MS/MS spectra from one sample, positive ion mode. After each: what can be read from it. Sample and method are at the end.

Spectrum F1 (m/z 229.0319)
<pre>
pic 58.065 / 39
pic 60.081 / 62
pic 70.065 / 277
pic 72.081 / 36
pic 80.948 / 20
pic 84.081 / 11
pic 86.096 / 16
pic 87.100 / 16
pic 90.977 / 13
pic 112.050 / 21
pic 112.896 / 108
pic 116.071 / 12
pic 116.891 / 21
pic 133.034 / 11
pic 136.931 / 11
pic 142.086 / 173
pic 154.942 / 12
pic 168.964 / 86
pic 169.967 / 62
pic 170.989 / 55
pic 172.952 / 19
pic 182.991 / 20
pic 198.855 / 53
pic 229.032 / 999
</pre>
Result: No confident match or formula. tR 0.3 min.

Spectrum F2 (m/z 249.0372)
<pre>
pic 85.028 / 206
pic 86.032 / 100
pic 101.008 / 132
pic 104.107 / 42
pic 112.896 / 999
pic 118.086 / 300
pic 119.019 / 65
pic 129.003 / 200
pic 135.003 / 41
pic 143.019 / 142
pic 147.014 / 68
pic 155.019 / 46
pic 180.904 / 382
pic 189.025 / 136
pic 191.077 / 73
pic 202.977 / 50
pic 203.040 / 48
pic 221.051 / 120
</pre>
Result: Low-mass fragments fit 85.028 C4H5O2+. tR 0.3 min.

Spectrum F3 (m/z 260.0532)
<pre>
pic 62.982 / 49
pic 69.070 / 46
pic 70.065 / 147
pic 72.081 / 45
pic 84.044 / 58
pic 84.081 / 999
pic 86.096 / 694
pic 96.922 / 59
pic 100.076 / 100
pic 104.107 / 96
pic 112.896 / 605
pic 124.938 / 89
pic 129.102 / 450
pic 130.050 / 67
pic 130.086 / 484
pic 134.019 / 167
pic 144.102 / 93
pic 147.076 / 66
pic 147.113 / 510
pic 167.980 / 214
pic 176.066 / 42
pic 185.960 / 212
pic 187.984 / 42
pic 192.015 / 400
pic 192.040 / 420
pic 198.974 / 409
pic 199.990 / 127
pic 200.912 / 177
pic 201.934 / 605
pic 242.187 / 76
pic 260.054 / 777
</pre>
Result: Ion formula probably C6H15NO8P+. The call may need more than this one scan. tR 0.3 min.

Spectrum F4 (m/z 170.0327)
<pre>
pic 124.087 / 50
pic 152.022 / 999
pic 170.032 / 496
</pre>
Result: Likely Creatine, CN(CC(=O)O)C(=N)N (C4H9N3O2, [M+K]+). Another ion of the same compound would help confirm this. (p = 0.80). tR 0.3 min.
Peaks: 152.022 C4H7KN3O+ (loss of H2O) | 170.032 C4H9KN3O2+ (precursor)

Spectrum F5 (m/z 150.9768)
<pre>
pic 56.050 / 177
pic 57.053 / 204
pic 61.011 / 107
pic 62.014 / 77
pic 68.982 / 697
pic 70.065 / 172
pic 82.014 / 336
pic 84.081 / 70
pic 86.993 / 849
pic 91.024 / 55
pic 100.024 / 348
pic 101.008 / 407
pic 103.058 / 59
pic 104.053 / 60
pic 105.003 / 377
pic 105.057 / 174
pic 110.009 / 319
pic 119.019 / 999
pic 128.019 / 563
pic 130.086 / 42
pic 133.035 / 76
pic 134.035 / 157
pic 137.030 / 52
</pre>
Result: Unknown. tR 0.3 min.

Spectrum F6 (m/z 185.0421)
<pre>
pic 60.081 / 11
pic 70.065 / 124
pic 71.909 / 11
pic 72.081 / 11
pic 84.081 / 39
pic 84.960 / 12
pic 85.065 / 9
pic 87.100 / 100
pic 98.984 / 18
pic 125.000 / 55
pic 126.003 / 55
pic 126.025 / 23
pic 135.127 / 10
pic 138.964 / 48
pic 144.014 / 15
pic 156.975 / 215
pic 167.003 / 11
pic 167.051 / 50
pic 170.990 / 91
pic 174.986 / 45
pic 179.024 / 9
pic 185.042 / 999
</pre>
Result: Unknown. tR 0.3 min.

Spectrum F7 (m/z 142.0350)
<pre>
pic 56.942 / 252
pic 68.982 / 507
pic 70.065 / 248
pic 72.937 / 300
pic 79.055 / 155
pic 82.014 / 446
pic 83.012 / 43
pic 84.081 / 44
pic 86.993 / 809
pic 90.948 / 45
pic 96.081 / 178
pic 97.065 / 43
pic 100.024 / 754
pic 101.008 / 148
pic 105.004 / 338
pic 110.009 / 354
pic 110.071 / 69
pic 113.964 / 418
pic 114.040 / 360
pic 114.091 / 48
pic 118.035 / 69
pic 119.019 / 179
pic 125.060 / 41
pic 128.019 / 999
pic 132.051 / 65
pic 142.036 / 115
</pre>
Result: Mass differences fit CO to 114.040, CH4O to 110.009, C2H2O to 100.024, C2H4O2 to 82.014. tR 0.3 min.

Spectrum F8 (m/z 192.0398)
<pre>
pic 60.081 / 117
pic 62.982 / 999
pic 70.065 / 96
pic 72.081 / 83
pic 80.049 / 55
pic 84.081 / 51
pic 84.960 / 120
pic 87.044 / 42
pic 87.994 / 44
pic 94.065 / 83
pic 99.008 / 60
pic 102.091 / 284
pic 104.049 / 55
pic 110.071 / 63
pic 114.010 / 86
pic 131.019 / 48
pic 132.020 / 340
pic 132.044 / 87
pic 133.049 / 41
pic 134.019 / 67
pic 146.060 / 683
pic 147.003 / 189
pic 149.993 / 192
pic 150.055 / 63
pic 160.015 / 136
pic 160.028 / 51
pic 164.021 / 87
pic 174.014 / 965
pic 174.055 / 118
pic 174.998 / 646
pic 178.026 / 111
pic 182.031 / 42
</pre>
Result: Mass differences fit C3H6 to 149.993, C2H4O2 to 132.020. Low-mass fragments fit 99.008 C4H3O3+. tR 0.3 min.

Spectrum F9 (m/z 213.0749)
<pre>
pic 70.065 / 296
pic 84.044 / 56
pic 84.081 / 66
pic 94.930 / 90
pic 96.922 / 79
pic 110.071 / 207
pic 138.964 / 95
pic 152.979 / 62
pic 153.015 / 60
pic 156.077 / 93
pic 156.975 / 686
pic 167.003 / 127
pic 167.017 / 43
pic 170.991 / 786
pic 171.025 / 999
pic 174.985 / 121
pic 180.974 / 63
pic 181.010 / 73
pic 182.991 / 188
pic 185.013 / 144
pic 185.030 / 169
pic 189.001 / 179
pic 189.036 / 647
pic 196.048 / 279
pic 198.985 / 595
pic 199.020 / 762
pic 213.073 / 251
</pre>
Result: Ion formula probably C6H14KN4O2+. This scan alone may not settle the call. Much of the strong signal is not assigned to this ion. tR 0.3 min.

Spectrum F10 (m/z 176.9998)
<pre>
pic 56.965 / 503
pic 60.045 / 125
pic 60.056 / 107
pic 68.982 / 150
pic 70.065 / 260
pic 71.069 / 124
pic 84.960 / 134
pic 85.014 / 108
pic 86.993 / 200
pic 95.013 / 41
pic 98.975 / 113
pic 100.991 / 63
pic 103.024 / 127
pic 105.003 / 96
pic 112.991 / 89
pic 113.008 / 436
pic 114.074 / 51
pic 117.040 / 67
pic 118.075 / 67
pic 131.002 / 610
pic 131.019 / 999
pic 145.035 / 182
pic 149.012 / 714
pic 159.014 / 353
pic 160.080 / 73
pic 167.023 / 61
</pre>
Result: Unassigned. tR 0.3 min.

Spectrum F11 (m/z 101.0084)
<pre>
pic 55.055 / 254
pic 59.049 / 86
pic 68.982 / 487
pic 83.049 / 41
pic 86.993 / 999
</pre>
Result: Reads as magnesium adduct ion (MgC2H5O3+). (p = 0.97). tR 0.3 min.

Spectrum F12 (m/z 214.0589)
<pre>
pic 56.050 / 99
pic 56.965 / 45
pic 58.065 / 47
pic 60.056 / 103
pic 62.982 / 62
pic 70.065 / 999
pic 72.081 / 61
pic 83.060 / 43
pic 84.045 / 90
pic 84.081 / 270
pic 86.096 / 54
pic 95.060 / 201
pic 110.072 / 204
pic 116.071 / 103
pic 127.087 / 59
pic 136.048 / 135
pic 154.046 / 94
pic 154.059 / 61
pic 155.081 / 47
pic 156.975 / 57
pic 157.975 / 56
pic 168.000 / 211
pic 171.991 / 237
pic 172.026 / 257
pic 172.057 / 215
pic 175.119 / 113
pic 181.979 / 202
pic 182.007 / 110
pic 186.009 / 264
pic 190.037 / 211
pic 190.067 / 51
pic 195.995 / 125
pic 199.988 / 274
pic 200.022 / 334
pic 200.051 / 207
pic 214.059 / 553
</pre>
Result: Ion formula probably C6H13KN3O3+. Another ion of the same compound would help confirm this. tR 0.3 min.

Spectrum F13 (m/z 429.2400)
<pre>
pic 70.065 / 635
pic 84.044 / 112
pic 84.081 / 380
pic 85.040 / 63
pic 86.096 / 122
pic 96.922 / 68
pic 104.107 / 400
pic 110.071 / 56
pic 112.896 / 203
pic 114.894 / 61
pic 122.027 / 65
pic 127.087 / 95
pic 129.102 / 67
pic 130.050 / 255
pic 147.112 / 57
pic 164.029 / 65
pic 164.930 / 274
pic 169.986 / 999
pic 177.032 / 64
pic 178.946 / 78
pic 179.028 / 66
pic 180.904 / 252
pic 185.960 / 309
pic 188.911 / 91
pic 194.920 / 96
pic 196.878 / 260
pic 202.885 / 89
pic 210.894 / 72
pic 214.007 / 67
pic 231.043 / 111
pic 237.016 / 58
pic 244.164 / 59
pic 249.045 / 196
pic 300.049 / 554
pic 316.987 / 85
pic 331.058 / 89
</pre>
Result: Low-mass fragments fit 130.050 C5H8NO3+, 129.102 C6H13N2O+, 127.087 C6H11N2O+, 110.071 C5H8N3+, 104.107 C5H14NO+, 86.096 C5H12N+, 85.040 C3H5N2O+, 84.081 C5H10N+, 84.044 C4H6NO+, 70.065 C4H8N+. Commonly read as 104.107 (choline), 84.081 (lysine or pipecolate immonium), 70.065 (proline immonium), though other structures fit. tR 0.3 min.

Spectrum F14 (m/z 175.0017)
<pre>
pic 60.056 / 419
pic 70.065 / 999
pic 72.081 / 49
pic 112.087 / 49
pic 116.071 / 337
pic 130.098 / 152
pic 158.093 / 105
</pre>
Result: Unknown. tR 0.3 min.

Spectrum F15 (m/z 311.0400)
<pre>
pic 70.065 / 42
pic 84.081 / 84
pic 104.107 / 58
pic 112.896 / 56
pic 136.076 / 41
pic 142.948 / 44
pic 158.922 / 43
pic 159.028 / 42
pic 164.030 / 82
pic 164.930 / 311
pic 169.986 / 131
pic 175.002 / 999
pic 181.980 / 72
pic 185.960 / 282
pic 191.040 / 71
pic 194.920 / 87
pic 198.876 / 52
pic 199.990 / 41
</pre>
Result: Low-mass fragments fit 104.107 C5H14NO+, 84.081 C5H10N+. tR 0.3 min.

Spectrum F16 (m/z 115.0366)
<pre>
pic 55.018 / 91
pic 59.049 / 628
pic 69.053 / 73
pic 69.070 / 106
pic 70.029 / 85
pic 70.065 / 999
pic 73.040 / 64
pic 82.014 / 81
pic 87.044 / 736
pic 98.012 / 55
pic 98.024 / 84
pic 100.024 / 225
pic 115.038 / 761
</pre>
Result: Low-mass fragments fit 73.040 C2H5N2O+, 70.029 C3H4NO+, 59.049 C3H7O+. tR 0.3 min.

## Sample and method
Organism or sample type: Mus musculus
Acquired on: Q Exactive
Sample metadata: setting: 5 cm from anus; material: large intestine tissue; treatment: Trypanosoma cruzi infection; health: Chagas disease; time: 89 days post infection; method: reverse phase C8, positive ESI, Q Exactive Plus, ddMS2
Dataset: Mice GIMap Large-Intestine Positive
